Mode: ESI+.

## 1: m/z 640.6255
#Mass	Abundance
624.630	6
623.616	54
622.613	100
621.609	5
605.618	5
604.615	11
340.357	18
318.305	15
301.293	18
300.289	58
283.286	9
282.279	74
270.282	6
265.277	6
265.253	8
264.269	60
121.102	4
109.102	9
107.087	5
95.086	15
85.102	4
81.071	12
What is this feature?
Likely the lipid Cer 40:0;O3 (C40H81NO4, [M+H]+). RT = 6.8 min.
Peak formulas, by exact mass: 81.071 C6H9+ | 85.102 C6H13+ | 95.086 C7H11+ | 107.087 C8H11+ | 109.102 C8H13+ | 121.102 C9H13+ | 264.269 C18H34N+ | 265.253 C18H33O+ | 282.279 C18H36NO+ | 300.289 C18H38NO2+ | 340.357 C22H46NO+ | 622.613 C40H80NO3+ loss of H2O

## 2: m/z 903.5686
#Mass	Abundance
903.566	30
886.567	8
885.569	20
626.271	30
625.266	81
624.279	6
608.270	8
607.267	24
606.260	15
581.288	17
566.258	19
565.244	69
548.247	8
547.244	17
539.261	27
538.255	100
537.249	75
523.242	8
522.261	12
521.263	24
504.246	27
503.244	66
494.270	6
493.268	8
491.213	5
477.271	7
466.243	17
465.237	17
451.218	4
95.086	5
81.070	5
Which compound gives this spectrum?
Likely formula C55H74N4O7 ([M+H]+, ion C55H75N4O7+). Likely class: Tetrapyrroles and derivatives. A better scan would help confirm this. RT = 6.8 min.
Candidates for C55H74N4O7 [M+H]+, with the chance of each: C=Cc1c(C)c2cc3nc(c4c5nc(cc6[nH]c(cc1[nH]2)c(C)c6CC)C(C)=C5C(=O)OC4(O)C(=O)OC)C(CCC(=O)OCC=C(C)CCCC(C)CCCC(C)CCCC(C)C)C3C (7%) | CCC1=C(C)C2=NC1=CC1=C(C)C3=C(O)C(O)(C(=O)OC)C(=C4NC(=CC5=NC(=C2)C(C(C)=O)=C5C)C(C)C4CCC(=O)OCC=C(C)CCCC(C)CCCC(C)CCCC(C)C)C3=N1 (4%) | none of these (89%)
Peak formulas, by exact mass: 81.070 C6H9+ | 95.086 C7H11+ | 466.243 C22H34N4O7+• | 477.271 C24H37N4O6+ | 491.213 C35H27N2O+ | 494.270 C33H36NO3+ | 521.263 C30H37N2O6+ | 522.261 C29H36N3O6+ | 523.242 C29H35N2O7+ | 537.249 C32H33N4O4+ | 538.255 C29H36N3O7+ | 547.244 C31H35N2O7+ | 565.244 C33H33N4O5+ | 581.288 C37H41O6+ | 606.260 C36H36N3O6+ | 607.267 C38H39O7+ | 625.266 C35H37N4O7+ | 903.566 C55H75N4O7+ (precursor)

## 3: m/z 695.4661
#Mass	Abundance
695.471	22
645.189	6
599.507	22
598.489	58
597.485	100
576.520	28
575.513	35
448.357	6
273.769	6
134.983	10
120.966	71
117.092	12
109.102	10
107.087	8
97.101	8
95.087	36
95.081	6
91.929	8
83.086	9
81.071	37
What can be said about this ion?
Tentative composition C37H69NaO8P+. A better scan would help confirm this. RT = 6.8 min

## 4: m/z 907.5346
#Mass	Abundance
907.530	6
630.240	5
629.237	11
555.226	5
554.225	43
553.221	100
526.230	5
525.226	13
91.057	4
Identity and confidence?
Tentative composition C55H72N4NaO6+. RT = 6.8 min.
Candidates for C55H72N4O6 [M+Na]+, with the chance of each: Pheophytin-b, C=Cc1c(C)c2cc3nc(c4c5[nH]c(cc6nc(cc1[nH]2)C(C=O)=C6CC)c(C)c5C(=O)C4C(=O)OC)C(CCC(=O)OCC=C(C)CCCC(C)CCCC(C)CCCC(C)C)C3C (13%) | none of these (87%)

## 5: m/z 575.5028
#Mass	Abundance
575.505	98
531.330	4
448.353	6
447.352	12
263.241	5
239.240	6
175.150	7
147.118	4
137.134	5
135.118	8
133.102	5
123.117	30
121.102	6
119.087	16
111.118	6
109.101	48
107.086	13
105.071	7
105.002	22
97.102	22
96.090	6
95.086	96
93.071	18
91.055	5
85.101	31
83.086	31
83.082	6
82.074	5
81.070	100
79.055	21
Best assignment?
Formula candidates: C37H67O4+ (score 0.60, explains 48%). Top candidate: [M+H]+ of C37H66O4. Under C37H67O4+: main product ions: 133.102 C10H13+, 123.117 C9H15+, 111.118 C8H15+, 109.101 C8H13+, 107.086 C8H11+, 105.071 C8H9+, 97.102 C7H13+, 95.086 C7H11+, 93.071 C7H9+, 91.055 C7H7+, 85.101 C6H13+, 83.086 C6H11+, 81.070 C6H9+, 79.055 C6H7+. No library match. RT = 6.8 min

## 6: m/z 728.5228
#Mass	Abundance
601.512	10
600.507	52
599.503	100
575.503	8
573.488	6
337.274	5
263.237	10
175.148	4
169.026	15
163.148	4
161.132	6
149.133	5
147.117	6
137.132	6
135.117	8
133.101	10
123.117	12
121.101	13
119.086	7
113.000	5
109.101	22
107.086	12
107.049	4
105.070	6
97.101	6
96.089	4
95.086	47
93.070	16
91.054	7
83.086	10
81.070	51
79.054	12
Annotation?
Likely CCCCCC=CCC=CCCCCCCCC(=O)OCC(COP(=O)(O)OC)OC(=O)CCCCCCCC=CCC=CCCCCC or a close isomer (C40H71O8P, [M+NH4]+). RT = 6.8 min.
Candidates for C40H71O8P [M+NH4]+, with the chance of each: CCCCCC=CCC=CCCCCCCCC(=O)OCC(COP(=O)(O)OC)OC(=O)CCCCCCCC=CCC=CCCCCC (72%) | CCC=CCC=CCC=CCCCCCCCCCC(=O)OC(COC(=O)CCCCCCCC=CCCCCCC)COP(=O)(O)OC (3%) | none of these (25%)
Peak formulas, by exact mass: 79.054 C6H7+ | 81.070 C6H9+ | 83.086 C6H11+ | 91.054 C7H7+ | 93.070 C7H9+ | 95.086 C7H11+ | 97.101 C7H13+ | 105.070 C8H9+ | 107.049 C7H7O+ | 107.086 C8H11+ | 109.101 C8H13+ | 113.000 CH6O4P+ | 119.086 C9H11+ | 121.101 C9H13+ | 123.117 C9H15+ | 133.101 C10H13+ | 135.117 C10H15+ | 137.132 C10H17+ | 147.117 C11H15+ | 149.133 C11H17+ | 161.132 C12H17+ | 163.148 C12H19+ | 169.026 C4H10O5P+ | 175.148 C13H19+ | 263.237 C18H31O+ | 337.274 C21H37O3+ | 573.488 C37H65O4+ loss of C3H10NO4P | 575.503 C37H67O4+ loss of C3H8NO4P | 599.503 C39H67O4+ loss of CH8NO4P

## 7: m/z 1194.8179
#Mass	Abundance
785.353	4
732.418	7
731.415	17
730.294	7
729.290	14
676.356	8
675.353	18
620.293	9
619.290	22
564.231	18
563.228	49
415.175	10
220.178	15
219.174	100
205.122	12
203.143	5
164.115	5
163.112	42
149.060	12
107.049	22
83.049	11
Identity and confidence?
Likely Antioxidant 1010, CC(C)(C)c1cc(CCC(=O)OCC(COC(=O)CCc2cc(C(C)(C)C)c(O)c(C(C)(C)C)c2)(COC(=O)CCc2cc(C(C)(C)C)c(O)c(C(C)(C)C)c2)COC(=O)CCc2cc(C(C)(C)C)c(O)c(C(C)(C)C)c2)cc(C(C)(C)C)c1O (C73H108O12, [M+NH4]+). RT = 6.8 min.
Candidates for C73H108O12 [M+NH4]+, with the chance of each: Antioxidant 1010, CC(C)(C)c1cc(CCC(=O)OCC(COC(=O)CCc2cc(C(C)(C)C)c(O)c(C(C)(C)C)c2)(COC(=O)CCc2cc(C(C)(C)C)c(O)c(C(C)(C)C)c2)COC(=O)CCc2cc(C(C)(C)C)c(O)c(C(C)(C)C)c2)cc(C(C)(C)C)c1O (84%) | none of these (16%)
Peak formulas, by exact mass: 83.049 C5H7O+ | 107.049 C7H7O+ hydroxybenzyl | 149.060 C9H9O2+ | 163.112 C11H15O+ | 203.143 C14H19O+ | 205.122 C13H17O2+ | 219.174 C15H23O+ (piece *Cc1cc(C(C)(C)C)c(O)c(C(C)(C)C)c1) | 415.175 C23H27O7+ | 675.353 C40H51O9+ | 729.290 C41H45O12+ | 731.415 C44H59O9+ | 785.353 C45H53O12+

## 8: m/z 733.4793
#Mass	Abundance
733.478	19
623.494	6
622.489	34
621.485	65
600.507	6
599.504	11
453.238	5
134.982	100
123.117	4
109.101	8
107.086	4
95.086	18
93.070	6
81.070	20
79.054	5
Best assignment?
[M+Na]+ of C40H71O8P; a weak lead is CCCCCC=CCC=CCCCCCCCC(=O)OCC(COP(=O)(O)OC)OC(=O)CCCCCCCC=CCC=CCCCCC or something close to it. RT = 6.8 min.
Candidates for C40H71O8P [M+Na]+, with the chance of each: CCCCCC=CCC=CCCCCCCCC(=O)OCC(COP(=O)(O)OC)OC(=O)CCCCCCCC=CCC=CCCCCC (61%) | CCC=CCC=CCC=CCCCCCCCCCC(=O)OC(COC(=O)CCCCCCCC=CCCCCCC)COP(=O)(O)OC (4%) | none of these (35%)
Peak formulas, by exact mass: 79.054 C6H7+ | 81.070 C6H9+ | 93.070 C7H9+ | 95.086 C7H11+ | 107.086 C8H11+ | 109.101 C8H13+ | 123.117 C9H15+ | 134.982 CH5NaO4P+ | 453.238 C22H39NaO6P+ | 733.478 C40H71NaO8P+ (precursor)

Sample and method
Species: Zea mays with Bacillus subtilis
Acquired on: Q-Exactive
Preparation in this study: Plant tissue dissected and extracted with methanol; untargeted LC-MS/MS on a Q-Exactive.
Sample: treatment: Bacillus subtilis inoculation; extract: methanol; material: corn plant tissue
Title: Corn-Bacillus Interaction V
Keywords: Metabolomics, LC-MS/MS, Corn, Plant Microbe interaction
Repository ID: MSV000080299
